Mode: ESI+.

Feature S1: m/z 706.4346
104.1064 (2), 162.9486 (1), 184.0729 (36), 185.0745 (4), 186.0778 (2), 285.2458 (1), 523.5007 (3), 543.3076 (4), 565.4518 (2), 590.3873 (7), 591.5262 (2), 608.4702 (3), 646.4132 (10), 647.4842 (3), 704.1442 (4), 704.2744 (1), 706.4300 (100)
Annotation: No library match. Formula: undetermined. Losses from the precursor: C2H4O2 to 646.4132. By mass alone: 104.1064 C5H14NO+. Elutes at 5.3 min.

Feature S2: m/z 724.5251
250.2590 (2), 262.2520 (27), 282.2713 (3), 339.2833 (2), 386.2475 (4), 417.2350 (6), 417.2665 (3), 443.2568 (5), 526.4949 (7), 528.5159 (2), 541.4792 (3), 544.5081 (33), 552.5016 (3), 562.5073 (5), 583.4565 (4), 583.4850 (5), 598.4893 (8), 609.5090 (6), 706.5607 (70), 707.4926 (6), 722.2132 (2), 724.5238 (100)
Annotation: Best ion formula, uncertain: C39H76NNaO7P+. The call may need more than this one scan. Elutes at 5.7 min.

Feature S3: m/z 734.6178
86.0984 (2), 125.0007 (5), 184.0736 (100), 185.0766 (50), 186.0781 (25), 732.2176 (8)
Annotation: Best ion formula, uncertain: C40H85N3O6P+. Another ion of the same compound would help confirm this. Confidence 0.82. Elutes at 6.3 min.

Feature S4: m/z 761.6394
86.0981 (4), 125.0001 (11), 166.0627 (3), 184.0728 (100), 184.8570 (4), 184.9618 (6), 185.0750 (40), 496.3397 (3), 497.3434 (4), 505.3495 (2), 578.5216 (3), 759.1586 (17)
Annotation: Tentatively the lipid SM 37:2;O2 (C42H83N2O6P, [M+NH4]+). The selected precursor is its M+1 isotope peak. Confidence 0.57. Elutes at 6.6 min.

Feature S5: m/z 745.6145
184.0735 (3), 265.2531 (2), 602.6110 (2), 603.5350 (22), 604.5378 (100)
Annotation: Best ion formula, uncertain: C42H86N2O6P+. Elutes at 7.0 min.

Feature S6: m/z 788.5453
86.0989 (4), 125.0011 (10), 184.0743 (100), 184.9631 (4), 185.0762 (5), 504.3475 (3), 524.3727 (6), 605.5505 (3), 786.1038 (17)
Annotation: Probably PS 36:2, C42H78NO10P, as [M+H]+. Confidence 0.83. Elutes at 7.6 min.

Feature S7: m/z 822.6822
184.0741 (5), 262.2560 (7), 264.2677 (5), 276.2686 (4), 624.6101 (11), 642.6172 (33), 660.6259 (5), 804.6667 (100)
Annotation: Composition C49H92NO8+; not identified further. Elutes at 7.8 min.

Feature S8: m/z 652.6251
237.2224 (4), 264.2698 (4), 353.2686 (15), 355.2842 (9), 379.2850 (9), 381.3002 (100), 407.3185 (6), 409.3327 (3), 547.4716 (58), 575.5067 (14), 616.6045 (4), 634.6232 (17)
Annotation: Best ion formula, uncertain: C41H82NO4+. Some main peaks are unassigned, so the spectrum may be mixed. Elutes at 8.0 min.

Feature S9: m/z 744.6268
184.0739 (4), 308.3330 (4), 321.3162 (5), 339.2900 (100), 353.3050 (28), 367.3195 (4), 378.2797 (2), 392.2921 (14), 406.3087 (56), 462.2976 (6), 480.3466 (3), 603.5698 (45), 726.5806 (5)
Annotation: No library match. Formula candidates: C43H87NO6P+, score 0.63. Elutes at 8.0 min.

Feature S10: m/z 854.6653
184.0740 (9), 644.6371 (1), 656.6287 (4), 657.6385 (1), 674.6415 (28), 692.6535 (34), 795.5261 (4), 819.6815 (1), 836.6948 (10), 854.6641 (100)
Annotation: Best ion formula, uncertain: C47H93NNaO10+. Another ion of the same compound would help confirm this. Confidence 0.69. Elutes at 8.0 min.

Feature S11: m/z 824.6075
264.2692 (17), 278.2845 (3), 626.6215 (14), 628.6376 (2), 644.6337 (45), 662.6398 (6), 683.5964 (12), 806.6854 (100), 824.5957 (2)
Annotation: Best ion formula, uncertain: C45H88NNaO8P+. Another ion of the same compound would help confirm this. Elutes at 8.1 min.

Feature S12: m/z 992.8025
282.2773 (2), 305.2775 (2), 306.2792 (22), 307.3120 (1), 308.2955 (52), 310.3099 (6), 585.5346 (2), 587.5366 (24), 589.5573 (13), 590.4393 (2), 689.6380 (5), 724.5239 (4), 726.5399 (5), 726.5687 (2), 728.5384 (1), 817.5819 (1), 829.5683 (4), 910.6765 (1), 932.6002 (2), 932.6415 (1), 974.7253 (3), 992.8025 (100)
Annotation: Likely formula C59H110NO8P ([M+H]+, ion C59H111NO8P+). Likely class: Glycerophospholipids. Confidence 0.77. Elutes at 8.6 min.
Candidates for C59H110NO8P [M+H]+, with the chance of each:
CCCCC=CCCCCCCCCCCCCOCC(COP(=O)(O)OCCNC(=O)CCCCCCCC=CCCCCCCCC)OC(=O)CCCCCCCC=CCC=CCCCCC (0.30)
not listed (0.70)

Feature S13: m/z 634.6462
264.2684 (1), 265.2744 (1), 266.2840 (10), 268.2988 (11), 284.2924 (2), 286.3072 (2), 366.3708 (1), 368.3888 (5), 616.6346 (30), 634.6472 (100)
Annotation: Best ion formula, uncertain: C42H84NO2+. A better scan would help confirm this. Elutes at 8.9 min.

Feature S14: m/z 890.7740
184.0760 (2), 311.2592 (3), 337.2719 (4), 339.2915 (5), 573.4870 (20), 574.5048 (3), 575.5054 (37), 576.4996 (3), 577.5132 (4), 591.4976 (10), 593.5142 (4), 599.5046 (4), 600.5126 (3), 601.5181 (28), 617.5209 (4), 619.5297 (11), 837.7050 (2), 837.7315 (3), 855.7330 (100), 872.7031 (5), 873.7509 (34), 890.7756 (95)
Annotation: Composition C55H104NO7+; not identified further. Likely class: Glycerolipids. Confidence 0.98. Elutes at 9.0 min.

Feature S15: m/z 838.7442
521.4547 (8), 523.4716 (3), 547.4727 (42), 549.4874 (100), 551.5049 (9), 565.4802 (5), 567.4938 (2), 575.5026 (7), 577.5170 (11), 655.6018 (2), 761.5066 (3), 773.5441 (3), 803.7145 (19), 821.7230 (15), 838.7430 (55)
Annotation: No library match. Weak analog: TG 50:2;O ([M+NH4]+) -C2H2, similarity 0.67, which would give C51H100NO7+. Formula: undetermined. Losses from the precursor: NH3 to 821.7230. Elutes at 9.1 min.

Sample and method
Species: Mus musculus
Study design: Lipidomics of plasma, kidney, sciatic nerve and retina from control (db/m) and diabetic (db/db) mice. The study compares diabetic with control animals within each tissue to look at microvascular complications.
Material: sciatic nerve
Enos background: +/+
Health: control
Genotype: db/m
Study: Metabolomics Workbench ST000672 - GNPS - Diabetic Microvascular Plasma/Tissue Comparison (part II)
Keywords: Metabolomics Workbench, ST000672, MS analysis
